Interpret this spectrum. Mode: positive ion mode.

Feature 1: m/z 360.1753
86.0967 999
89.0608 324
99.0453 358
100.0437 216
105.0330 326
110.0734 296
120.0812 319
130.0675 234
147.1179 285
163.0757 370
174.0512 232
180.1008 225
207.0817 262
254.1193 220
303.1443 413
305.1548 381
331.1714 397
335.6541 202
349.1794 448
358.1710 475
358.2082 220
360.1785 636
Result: Fragments with one fitting formula: 120.0812 C8H10N+, 86.0967 C5H12N+. Often a marker: 120.0812 (phenylalanine immonium), 86.0967 (leucine or isoleucine immonium); isomers are possible. RT = 210 s

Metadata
Organism or sample type: Homo sapiens
Acquired on: maXis
Study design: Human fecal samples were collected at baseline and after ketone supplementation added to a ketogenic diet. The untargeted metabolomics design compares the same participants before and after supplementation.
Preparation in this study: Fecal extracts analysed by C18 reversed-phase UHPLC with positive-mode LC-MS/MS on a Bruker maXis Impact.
Sample metadata: time: post supplementation; method: C18 RP-UHPLC, positive mode, Bruker maXis Impact; material: feces; treatment: ketone supplementation with ketogenic diet
Project: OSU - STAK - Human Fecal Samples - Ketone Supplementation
